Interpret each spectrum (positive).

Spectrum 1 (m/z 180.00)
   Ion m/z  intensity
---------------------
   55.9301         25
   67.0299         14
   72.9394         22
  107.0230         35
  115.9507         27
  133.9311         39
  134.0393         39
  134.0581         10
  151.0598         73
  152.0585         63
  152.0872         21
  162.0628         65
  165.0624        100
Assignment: Likely inorganic or metal-containing ion. A better scan would help confirm this. Elutes at 1.7 min.

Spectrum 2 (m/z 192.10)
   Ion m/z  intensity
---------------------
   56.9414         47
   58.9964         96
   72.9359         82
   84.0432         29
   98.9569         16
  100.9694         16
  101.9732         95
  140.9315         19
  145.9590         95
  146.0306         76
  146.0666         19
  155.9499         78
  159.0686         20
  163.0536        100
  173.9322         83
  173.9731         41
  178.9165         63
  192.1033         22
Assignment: Likely inorganic or metal-containing ion. A better scan would help confirm this. Elutes at 1.7 min.

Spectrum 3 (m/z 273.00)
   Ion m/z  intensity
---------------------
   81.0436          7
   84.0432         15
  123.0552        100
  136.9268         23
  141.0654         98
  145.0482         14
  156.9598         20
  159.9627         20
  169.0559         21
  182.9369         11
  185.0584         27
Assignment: Likely inorganic or metal-containing ion. A better scan would help confirm this. Elutes at 1.7 min.

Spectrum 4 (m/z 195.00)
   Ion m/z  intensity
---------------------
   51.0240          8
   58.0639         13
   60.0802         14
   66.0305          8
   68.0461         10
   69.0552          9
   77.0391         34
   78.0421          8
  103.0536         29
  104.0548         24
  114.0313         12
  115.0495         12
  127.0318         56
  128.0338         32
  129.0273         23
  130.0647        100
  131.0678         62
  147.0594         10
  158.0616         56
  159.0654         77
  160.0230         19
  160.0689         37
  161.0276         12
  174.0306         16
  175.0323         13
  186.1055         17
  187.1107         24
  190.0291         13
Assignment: Unknown. The spectrum may be mixed. Elutes at 1.7 min.

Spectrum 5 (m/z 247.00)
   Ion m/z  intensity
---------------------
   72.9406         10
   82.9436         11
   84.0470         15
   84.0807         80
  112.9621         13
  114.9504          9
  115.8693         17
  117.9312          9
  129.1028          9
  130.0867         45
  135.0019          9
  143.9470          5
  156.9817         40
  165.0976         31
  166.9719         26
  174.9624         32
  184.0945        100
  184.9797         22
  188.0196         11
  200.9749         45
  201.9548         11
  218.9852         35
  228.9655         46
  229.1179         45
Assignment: Likely inorganic or metal-containing ion. A better scan would help confirm this. Elutes at 1.7 min.

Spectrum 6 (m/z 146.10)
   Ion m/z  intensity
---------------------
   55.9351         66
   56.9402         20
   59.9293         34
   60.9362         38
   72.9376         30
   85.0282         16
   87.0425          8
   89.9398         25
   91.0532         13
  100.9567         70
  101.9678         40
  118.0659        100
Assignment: Likely inorganic or metal-containing ion. A better scan would help confirm this. Elutes at 1.7 min.

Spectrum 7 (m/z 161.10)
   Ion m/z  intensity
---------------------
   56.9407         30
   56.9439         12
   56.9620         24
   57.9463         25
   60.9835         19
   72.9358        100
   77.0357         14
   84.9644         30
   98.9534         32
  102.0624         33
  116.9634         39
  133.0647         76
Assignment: Likely inorganic or metal-containing ion. A better scan would help confirm this. Elutes at 1.7 min.

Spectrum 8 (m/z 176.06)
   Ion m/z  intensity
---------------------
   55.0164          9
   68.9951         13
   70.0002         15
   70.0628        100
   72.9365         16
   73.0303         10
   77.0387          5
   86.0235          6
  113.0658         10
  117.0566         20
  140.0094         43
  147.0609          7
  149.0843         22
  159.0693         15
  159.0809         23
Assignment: Likely inorganic or metal-containing ion. A better scan would help confirm this. Elutes at 1.7 min.

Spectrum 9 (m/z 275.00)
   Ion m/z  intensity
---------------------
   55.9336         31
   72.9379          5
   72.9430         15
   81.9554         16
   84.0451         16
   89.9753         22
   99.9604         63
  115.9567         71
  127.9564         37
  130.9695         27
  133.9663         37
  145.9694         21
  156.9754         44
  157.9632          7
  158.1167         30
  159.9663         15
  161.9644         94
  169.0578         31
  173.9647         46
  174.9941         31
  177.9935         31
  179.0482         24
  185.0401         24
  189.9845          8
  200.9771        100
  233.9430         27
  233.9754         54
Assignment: Likely inorganic or metal-containing ion. A better scan would help confirm this. Elutes at 1.7 min.

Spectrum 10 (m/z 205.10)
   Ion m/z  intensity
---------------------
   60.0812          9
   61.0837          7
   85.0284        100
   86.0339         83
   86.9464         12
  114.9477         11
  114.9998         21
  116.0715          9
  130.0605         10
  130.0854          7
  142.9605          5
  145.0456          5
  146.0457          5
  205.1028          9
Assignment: Likely inorganic or metal-containing ion. A better scan would help confirm this. Elutes at 1.7 min.

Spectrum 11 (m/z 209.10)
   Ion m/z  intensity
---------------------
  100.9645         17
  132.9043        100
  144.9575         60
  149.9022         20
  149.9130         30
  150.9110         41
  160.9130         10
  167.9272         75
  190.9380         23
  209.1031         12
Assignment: Likely inorganic or metal-containing ion. A better scan would help confirm this. Elutes at 1.7 min.

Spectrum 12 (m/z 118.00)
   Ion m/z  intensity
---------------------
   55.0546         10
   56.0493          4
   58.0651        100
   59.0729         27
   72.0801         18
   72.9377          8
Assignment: Likely inorganic or metal-containing ion. A better scan would help confirm this. Elutes at 1.7 min.

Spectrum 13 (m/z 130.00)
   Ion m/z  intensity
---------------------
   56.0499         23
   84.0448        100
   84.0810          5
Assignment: Likely inorganic or metal-containing ion. A better scan would help confirm this. Elutes at 1.7 min.

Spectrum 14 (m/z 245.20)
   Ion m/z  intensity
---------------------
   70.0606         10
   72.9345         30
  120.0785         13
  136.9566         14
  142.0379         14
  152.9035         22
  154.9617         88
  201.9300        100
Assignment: Likely inorganic or metal-containing ion. A better scan would help confirm this. Elutes at 1.7 min.

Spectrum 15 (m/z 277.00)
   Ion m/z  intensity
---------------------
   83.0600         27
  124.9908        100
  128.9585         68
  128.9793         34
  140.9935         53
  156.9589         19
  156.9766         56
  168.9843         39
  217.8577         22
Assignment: Likely inorganic or metal-containing ion. A better scan would help confirm this. Elutes at 1.7 min.

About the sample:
Organism: Mus musculus
Acquired on: ABI Sciex 5600 TripleTOF
Genotype: Ahr knockout (Ahr-/-)
Material: serum
Treatment: none (chow diet)
Sample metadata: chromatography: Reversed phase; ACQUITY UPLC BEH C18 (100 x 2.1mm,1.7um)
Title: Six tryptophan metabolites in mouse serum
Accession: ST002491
